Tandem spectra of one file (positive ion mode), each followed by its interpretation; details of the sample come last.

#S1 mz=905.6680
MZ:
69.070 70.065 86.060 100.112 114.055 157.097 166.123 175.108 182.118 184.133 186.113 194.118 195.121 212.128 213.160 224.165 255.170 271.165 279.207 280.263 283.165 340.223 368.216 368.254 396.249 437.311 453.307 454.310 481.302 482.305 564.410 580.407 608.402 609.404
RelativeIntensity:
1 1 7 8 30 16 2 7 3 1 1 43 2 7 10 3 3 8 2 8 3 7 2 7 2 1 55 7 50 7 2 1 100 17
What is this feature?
Fragments with one fitting formula: 157.097 C7H13N2O2+, 114.055 C5H8NO2+, 100.112 C6H14N+, 86.060 C4H8NO+. RT 5.8 min.

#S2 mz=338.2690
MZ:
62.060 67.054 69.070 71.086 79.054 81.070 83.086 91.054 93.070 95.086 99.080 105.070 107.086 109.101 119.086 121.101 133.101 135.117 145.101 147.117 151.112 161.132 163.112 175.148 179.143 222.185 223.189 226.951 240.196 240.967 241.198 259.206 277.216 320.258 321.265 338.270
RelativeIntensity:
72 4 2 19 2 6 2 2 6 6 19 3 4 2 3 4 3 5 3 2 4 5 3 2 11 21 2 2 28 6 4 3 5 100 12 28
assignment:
[C2H8NO+] - - [C5H11+] - [C6H9+] - - [C7H9+] [C7H11+] [C6H11O+] - [C8H11+] - - [C9H13+] - [C10H15+] - - [C10H15O+] [C12H17+] - - [C12H19O+] [C14H24NO+] - - [C14H26NO2+ loss of C6H10O] - - - [C18H29O2+ loss of C2H7NO] [C20H34NO2+ loss of H2O] - [C20H36NO3+ precursor]
Which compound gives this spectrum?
Probably NAE 18:3;O, C20H35NO3, as [M+H]+. RT 5.9 min.

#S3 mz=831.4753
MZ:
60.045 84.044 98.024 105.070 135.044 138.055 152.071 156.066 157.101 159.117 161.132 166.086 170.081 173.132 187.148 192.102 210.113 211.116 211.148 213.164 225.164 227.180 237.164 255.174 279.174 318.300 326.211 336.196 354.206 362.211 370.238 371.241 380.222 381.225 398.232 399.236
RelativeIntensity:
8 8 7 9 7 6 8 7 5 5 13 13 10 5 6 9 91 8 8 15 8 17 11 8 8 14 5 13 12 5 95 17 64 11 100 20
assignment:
[C2H6NO+] [C4H6NO+] [C4H4NO2+] [C8H9+] [C8H7O2+] [C7H8NO2+] [C8H10NO2+] [C7H10NO3+] [C12H13+] [C12H15+] [C12H17+] [C9H12NO2+] [C8H12NO3+] [C13H17+] [C14H19+] [C11H14NO2+] [C11H16NO3+] - [C16H19+] [C16H21+] [C17H21+] [C17H23+] [C18H21+] [C18H23O+] [C20H23O+] [C18H40NO3+] [C21H28NO2+] [C22H26NO2+] [C22H28NO3+] [C24H28NO2+] [C23H32NO3+] - [C24H30NO3+] - [C24H32NO4+] -
What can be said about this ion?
Best ion formula, uncertain: C48H67N2O10+. RT 5.9 min.

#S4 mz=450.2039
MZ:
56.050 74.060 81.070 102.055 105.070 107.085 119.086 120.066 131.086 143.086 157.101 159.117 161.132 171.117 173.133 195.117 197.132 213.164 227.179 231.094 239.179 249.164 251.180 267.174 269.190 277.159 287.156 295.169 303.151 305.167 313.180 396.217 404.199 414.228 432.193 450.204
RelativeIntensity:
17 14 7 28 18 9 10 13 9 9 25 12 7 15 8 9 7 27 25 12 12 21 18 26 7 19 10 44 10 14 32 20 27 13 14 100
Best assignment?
Candidate ion formulas, none certain: C23H33NO6P+, score 0.78. Top candidate: [M+H]+ of C23H32NO6P. Under C23H33NO6P+: fragments: 432.193 C23H31NO5P+, 404.199 C22H31NO4P+, 313.180 C20H25O3+, 295.169 C20H23O2+, 277.159 C20H21O+, 269.190 C19H25O+, 267.174 C19H23O+, 251.180 C19H23+, 249.164 C19H21+, 239.179 C18H23+, 227.179 C17H23+, 213.164 C16H21+, 197.132 C15H17+, 195.117 C15H15+, 173.133 C13H17+, 171.117 C13H15+, 161.132 C12H17+, 159.117 C12H15+, 157.101 C12H13+, 143.086 C11H11+, 131.086 C10H11+, 120.066 C4H10NO3+, 119.086 C9H11+, 107.085 C8H11+, 105.070 C8H9+, 102.055 C4H8NO2+, 81.070 C6H9+, 74.060 C3H8NO+, 56.050 C3H6N+. Mass differences fit H2O to 432.193, CH2O2 to 404.199. RT 5.8 min.

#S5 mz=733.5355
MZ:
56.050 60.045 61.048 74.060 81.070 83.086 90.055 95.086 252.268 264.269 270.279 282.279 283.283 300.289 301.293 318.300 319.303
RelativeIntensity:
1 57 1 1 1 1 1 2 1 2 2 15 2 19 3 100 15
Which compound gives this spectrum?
Candidate ion formulas, none certain: C42H73N2O8+, score 0.46. Fragments with one fitting formula: 60.045 C2H6NO+. RT 5.9 min.

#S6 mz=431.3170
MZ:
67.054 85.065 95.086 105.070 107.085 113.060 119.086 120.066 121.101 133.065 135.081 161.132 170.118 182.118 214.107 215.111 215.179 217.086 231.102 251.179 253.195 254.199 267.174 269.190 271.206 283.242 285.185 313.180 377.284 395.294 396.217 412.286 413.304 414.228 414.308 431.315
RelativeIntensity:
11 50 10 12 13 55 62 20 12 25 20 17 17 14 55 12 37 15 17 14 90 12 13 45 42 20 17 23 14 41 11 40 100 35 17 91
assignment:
[C5H7+] [C5H9O+] [C7H11+] [C8H9+] [C8H11+] [C6H9O2+] [C9H11+] - [C9H13+] [C9H9O+] [C9H11O+] [C12H17+] - - - - [C16H23+] [C13H13O3+] [C14H15O3+] - [C19H25+] - - [C19H25O+] [C19H27O+] [C21H31+] [C19H25O2+] - [C27H37O+ loss of 3 H2O] [C27H39O2+ loss of 2 H2O] - - [C27H41O3+ loss of H2O] - - [C27H43O4+ precursor]
Which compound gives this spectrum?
C27H43O4+; most likely C27H42O4 as [M+H]+. No structure assigned. RT 5.7 min.

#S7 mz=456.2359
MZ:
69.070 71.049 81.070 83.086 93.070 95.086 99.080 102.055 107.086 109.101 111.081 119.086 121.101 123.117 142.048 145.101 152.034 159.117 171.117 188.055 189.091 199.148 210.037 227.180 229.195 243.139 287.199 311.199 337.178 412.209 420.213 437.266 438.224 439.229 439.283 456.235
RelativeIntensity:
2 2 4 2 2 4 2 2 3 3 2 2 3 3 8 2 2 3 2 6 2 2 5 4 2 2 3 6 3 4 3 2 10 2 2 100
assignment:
[C5H9+] [C4H7O+] [C6H9+] [C6H11+] [C7H9+] [C7H11+] [C6H11O+] [C4H8NO2+] [C8H11+] [C8H13+] [C7H11O+] [C9H11+] [C9H13+] [C9H15+] [C4H9NNaO3+] [C11H13+] [C7H6NO3+] [C12H15+] [C13H15+] [C7H10NO5+] [C12H13O2+] [C15H19+] [C7H9NNaO5+] [C17H23+] [C17H25+] [C16H19O2+] - [C19H28NaO2+] [C20H26NaO3+] [C22H31NNaO5+ loss of C2H4O] - - - - - [C24H35NNaO6+ precursor]
What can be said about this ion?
C24H35NNaO6+; most likely C24H35NO6 as [M+Na]+. No structure assigned. RT 5.7 min.

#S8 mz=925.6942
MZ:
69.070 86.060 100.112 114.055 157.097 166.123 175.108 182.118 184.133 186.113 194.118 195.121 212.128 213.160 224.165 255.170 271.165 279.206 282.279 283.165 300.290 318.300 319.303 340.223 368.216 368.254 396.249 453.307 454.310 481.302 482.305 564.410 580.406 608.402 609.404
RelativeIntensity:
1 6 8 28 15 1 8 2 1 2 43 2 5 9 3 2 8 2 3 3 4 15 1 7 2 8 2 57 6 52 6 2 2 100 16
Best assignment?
Fragments with one fitting formula: 157.097 C7H13N2O2+, 114.055 C5H8NO2+, 100.112 C6H14N+, 86.060 C4H8NO+. RT 5.9 min.

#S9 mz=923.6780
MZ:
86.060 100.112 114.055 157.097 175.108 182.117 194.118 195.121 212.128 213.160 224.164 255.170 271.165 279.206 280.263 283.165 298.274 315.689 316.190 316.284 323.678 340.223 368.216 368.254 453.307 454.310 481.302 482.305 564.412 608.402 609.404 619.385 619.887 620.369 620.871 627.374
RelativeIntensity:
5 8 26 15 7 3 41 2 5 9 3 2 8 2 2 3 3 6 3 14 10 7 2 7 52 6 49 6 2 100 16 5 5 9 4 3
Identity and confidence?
Fragments with one fitting formula: 157.097 C7H13N2O2+, 114.055 C5H8NO2+, 100.112 C6H14N+, 86.060 C4H8NO+. RT 5.8 min.

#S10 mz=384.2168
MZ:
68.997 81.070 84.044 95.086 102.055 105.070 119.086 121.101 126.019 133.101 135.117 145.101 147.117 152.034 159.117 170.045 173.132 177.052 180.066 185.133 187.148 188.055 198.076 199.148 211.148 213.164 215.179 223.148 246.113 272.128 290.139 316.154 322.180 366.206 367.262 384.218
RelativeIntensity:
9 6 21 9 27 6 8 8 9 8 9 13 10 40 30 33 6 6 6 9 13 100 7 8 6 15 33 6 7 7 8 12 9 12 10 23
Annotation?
Mass differences fit H2O to 366.206, C5H8 to 316.154. Fragments with one fitting formula: 173.132 C13H17+, 170.045 C7H8NO4+, 159.117 C12H15+, 147.117 C11H15+, 145.101 C11H13+, 135.117 C10H15+, 133.101 C10H13+, 126.019 C5H4NO3+, 121.101 C9H13+, 119.086 C9H11+, 105.070 C8H9+, 102.055 C4H8NO2+, 95.086 C7H11+, 84.044 C4H6NO+, 81.070 C6H9+. Commonly read as 84.044 (glutamate or glutamine fragment), though other structures fit. RT 6.0 min.

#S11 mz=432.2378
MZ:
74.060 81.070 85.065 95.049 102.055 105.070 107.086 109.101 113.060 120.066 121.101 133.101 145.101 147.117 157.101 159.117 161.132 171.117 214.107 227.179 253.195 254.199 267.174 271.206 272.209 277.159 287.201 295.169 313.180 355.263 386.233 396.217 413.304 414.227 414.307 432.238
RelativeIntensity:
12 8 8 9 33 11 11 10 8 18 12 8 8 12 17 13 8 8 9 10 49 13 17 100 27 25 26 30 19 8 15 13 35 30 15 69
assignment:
[C3H8NO+] [C6H9+] [C5H9O+] [C6H7O+] [C4H8NO2+] [C8H9+] [C8H11+] [C8H13+] [C6H9O2+] [C4H10NO3+] [C9H13+] [C10H13+] [C11H13+] [C11H15+] [C12H13+] [C12H15+] [C12H17+] [C13H15+] [C10H16NO4+] [C17H23+] [C19H25+] - [C19H23O+] [C19H27O+] - - [C19H27O2+] [C20H23O2+] [C20H25O3+] - [C23H32NO4+ loss of CH2O2] [C24H30NO4+ loss of 2 H2O] - [C24H32NO5+ loss of H2O] - [C24H34NO6+ precursor]
What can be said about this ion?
The ion is C24H34NO6+. A better scan would help confirm this. RT 6.2 min.

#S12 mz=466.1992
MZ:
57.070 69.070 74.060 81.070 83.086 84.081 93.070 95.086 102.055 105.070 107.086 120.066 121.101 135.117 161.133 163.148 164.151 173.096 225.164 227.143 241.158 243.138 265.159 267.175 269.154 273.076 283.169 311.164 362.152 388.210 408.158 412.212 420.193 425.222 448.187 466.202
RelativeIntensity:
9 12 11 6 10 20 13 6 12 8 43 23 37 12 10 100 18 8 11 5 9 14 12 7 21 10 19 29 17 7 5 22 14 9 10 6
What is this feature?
Candidate ion formulas, none certain: C23H33NO7P+, score 0.71. Top candidate: [M+H]+ of C23H32NO7P. Under C23H33NO7P+: fragments: 448.187 C23H31NO6P+, 420.193 C22H31NO5P+, 408.158 C20H27NO6P+, 362.152 C19H25NO4P+, 311.164 C20H23O3+, 283.169 C19H23O2+, 269.154 C18H21O2+, 267.175 C19H23O+, 265.159 C19H21O+, 243.138 C16H19O2+, 241.158 C17H21O+, 227.143 C16H19O+, 225.164 C17H21+, 173.096 C12H13O+, 163.148 C12H19+, 161.133 C12H17+, 135.117 C10H15+, 121.101 C9H13+, 120.066 C4H10NO3+, 107.086 C8H11+, 105.070 C8H9+, 102.055 C4H8NO2+, 95.086 C7H11+, 93.070 C7H9+, 84.081 C5H10N+, 83.086 C6H11+, 81.070 C6H9+, 74.060 C3H8NO+, 69.070 C5H9+, 57.070 C4H9+. Mass differences fit CH2O2 to 420.193. RT 6.1 min.

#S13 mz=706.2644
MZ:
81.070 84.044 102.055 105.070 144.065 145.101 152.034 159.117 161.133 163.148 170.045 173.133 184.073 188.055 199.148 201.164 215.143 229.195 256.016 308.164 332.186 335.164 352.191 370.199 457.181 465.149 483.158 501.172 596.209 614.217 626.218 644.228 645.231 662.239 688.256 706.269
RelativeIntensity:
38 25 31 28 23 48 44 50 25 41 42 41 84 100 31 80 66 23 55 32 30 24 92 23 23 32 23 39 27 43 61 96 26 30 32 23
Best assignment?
Candidate ion formulas, none certain: C41H40NO10+, score 0.81. Top candidate: [M+H]+ of C41H39NO10. Under C41H40NO10+: fragments: 688.256 C41H38NO9+, 662.239 C39H36NO9+, 644.228 C39H34NO8+, 626.218 C39H32NO7+, 614.217 C38H32NO7+, 483.158 C33H23O4+, 465.149 C33H21O3+, 457.181 C32H25O3+, 352.191 C22H26NO3+, 335.164 C22H23O3+, 332.186 C19H26NO4+, 308.164 C20H22NO2+, 229.195 C17H25+, 215.143 C15H19O+, 201.164 C15H21+, 199.148 C15H19+, 188.055 C7H10NO5+, 173.133 C13H17+, 170.045 C7H8NO4+, 163.148 C12H19+, 161.133 C12H17+, 159.117 C12H15+, 152.034 C7H6NO3+, 145.101 C11H13+, 144.065 C6H10NO3+, 105.070 C8H9+, 102.055 C4H8NO2+, 84.044 C4H6NO+, 81.070 C6H9+. RT 6.2 min.

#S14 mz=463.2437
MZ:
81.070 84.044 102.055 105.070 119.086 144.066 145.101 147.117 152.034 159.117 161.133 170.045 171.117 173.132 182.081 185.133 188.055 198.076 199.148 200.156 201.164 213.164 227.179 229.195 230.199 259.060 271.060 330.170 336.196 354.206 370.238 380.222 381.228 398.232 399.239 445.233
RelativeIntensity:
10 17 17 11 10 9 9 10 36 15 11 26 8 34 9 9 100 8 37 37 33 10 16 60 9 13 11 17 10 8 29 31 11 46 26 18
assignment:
[C6H9+] [C4H6NO+] [C4H8NO2+] [C8H9+] [C9H11+] [C6H10NO3+] [C11H13+] [C11H15+] [C7H6NO3+] [C12H15+] [C12H17+] [C7H8NO4+] [C13H15+] [C13H17+] [C9H12NO3+] [C14H17+] [C7H10NO5+] [C9H12NO4+] [C15H19+] [C15H20+•] [C15H21+] [C16H21+] [C17H23+] [C17H25+] - [C14H11O5+] - [C19H24NO4+] [C22H26NO2+] [C22H28NO3+] [C23H32NO3+ loss of CH3NO4] - [C21H33O6+ loss of C3H2N2O] - - [C24H33N2O6+ loss of H2O]
What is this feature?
Best ion formula, uncertain: C24H35N2O7+. RT 6.1 min.

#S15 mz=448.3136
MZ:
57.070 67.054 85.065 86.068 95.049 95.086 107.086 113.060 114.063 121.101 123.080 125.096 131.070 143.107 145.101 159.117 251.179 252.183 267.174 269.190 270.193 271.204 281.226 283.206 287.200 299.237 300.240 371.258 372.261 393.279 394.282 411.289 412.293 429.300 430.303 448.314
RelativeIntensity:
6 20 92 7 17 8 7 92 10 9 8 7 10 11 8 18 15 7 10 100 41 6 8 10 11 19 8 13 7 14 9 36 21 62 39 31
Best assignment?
Best ion formula, uncertain: C27H43O5+. The selected precursor is its M+1 isotope peak. RT 5.9 min.

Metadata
Sample origin: Alternaria
Mass spectrometer: Q Exactive
Material: fungal culture extract
Method: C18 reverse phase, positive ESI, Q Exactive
Time: 3 weeks
Extract: ethyl acetate
Title: Chemical and Genetic Fungal Diversity
MassIVE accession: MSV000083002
